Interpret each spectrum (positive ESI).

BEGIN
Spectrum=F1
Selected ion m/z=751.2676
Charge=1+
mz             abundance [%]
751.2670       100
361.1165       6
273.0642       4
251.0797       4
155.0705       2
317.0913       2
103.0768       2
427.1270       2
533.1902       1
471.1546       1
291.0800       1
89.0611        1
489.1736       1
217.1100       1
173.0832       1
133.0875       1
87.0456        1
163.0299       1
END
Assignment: Small ions: 103.0768 C5H11O2+, 89.0611 C4H9O2+. Commonly read as 89.0611 (polyethylene glycol unit), though other structures fit. No confident formula. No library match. RT 4.8 min.

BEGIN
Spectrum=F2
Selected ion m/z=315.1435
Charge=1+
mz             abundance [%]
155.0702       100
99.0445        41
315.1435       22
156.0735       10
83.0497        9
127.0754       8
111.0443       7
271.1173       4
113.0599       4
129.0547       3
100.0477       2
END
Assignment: Formula candidates: C15H23O7+, score 0.82. If right, neutral C15H22O7, [M+H]+. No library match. RT 4.8 min.

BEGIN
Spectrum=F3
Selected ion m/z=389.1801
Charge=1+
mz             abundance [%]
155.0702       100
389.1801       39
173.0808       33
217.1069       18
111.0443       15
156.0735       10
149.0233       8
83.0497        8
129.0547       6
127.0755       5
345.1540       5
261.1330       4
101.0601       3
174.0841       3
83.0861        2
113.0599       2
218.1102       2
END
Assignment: Fragments: 217.1069 C10H17O5+, 173.0808 C8H13O4+, 149.0233 C8H5O3+, 129.0547 C6H9O3+, 111.0443 C6H7O2+, 83.0497 C5H7O+. Tentatively 1,4,7,14,17-pentaoxacyclotricosane-8,13,18,23-tetrone, O=C1CCCCC(=O)OCCOC(=O)CCCCC(=O)OCCOCCO1 (C18H28O9, [M+H]+). RT 4.9 min.
Structure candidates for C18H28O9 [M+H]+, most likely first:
1,4,7,14,17-pentaoxacyclotricosane-8,13,18,23-tetrone, O=C1CCCCC(=O)OCCOC(=O)CCCCC(=O)OCCOCCO1 (0.65)
other (0.35)

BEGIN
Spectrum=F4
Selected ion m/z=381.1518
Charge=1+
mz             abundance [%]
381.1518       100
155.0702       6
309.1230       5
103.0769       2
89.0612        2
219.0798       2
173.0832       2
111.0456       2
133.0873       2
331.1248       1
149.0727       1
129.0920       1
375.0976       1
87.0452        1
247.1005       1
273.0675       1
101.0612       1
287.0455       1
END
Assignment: Small ions: 129.0920 C7H13O2+, 87.0452 C4H7O2+. No confident formula. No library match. RT 4.9 min.

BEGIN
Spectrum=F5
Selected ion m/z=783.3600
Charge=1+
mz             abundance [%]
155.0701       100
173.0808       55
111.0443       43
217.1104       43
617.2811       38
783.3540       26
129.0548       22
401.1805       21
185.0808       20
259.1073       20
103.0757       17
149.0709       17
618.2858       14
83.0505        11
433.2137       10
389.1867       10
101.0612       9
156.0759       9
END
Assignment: Small ions: 83.0505 C5H7O+. No confident formula. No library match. RT 4.9 min.

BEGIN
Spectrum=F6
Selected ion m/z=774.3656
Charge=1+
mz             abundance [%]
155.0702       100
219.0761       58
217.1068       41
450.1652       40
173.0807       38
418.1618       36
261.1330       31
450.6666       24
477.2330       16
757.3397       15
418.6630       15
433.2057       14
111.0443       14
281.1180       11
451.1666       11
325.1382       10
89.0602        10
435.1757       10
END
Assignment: Mass differences fit NH3 to 757.3397. Small ions: 89.0602 C4H9O2+. No confident formula. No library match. RT 4.9 min.

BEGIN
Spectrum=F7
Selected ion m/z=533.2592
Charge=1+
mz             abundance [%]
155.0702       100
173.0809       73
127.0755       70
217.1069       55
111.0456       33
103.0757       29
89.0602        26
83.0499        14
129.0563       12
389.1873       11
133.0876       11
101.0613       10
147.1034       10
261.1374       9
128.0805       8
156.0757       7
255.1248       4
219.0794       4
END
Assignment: Small ions: 89.0602 C4H9O2+, 83.0499 C5H7O+. Commonly read as 89.0602 (polyethylene glycol unit), though other structures fit. No confident formula. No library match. RT 4.9 min.

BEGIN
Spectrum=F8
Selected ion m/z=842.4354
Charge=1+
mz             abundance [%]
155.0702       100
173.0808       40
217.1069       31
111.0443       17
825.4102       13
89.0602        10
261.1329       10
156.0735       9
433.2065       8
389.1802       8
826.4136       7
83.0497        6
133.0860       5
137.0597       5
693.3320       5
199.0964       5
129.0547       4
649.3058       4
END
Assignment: Mass differences fit NH3 to 825.4102. Small ions: 89.0602 C4H9O2+. No confident formula. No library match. RT 5.0 min.

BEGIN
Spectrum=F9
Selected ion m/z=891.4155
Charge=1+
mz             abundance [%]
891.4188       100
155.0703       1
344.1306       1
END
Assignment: Tentative composition C40H68NaO20+. Another ion of the same compound would help confirm this. RT 5.0 min.

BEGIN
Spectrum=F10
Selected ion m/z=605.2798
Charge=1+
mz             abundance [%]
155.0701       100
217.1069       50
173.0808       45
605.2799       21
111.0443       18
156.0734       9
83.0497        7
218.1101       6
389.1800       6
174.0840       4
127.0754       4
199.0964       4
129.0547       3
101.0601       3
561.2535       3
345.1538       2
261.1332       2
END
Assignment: Ion C28H45O14+, likely [M+H]+ of C28H44O14; structure open. RT 5.0 min.

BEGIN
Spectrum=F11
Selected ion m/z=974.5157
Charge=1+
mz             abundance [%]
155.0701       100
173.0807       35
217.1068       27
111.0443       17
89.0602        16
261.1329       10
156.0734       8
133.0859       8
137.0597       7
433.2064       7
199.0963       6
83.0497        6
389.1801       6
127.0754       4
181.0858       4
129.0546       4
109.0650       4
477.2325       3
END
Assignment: Tentative composition C44H80NO22+. RT 5.0 min.

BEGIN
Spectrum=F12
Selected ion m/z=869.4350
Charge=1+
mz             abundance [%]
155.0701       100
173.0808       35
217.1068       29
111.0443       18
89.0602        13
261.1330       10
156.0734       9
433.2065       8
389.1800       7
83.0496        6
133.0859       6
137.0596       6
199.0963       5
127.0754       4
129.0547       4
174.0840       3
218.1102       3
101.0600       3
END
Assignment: Tentative composition C40H69O20+. Another ion of the same compound would help confirm this. RT 5.0 min.

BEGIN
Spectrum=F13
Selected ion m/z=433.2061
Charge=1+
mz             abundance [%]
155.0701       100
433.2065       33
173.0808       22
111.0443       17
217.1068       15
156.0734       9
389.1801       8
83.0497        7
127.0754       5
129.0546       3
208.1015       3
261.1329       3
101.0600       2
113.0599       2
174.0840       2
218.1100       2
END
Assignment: Tentatively 1,4,7,14,17,20-hexaoxacyclohexacosane-8,13,21,26-tetrone, O=C1CCCCC(=O)OCCOCCOC(=O)CCCCC(=O)OCCOCCO1 (C20H32O10, [M+H]+). Class: Carboxylic acids and derivatives. RT 5.0 min.
Structure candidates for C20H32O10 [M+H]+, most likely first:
1,4,7,14,17,20-hexaoxacyclohexacosane-8,13,21,26-tetrone, O=C1CCCCC(=O)OCCOCCOC(=O)CCCCC(=O)OCCOCCO1 (0.67)
other (0.33)

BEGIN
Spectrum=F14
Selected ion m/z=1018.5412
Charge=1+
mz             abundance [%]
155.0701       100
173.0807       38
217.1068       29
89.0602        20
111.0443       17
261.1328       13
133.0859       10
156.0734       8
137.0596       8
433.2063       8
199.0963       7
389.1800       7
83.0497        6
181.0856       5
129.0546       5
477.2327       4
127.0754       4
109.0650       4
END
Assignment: Tentative composition C46H84NO23+. RT 5.0 min.

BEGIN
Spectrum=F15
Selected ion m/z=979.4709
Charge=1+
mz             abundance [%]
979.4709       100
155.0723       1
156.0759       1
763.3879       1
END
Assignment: Tentative composition C44H76NaO22+. Another ion of the same compound would help confirm this. RT 5.0 min.

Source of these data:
Species: Homo sapiens
Instrument: Q Exactive
Preparation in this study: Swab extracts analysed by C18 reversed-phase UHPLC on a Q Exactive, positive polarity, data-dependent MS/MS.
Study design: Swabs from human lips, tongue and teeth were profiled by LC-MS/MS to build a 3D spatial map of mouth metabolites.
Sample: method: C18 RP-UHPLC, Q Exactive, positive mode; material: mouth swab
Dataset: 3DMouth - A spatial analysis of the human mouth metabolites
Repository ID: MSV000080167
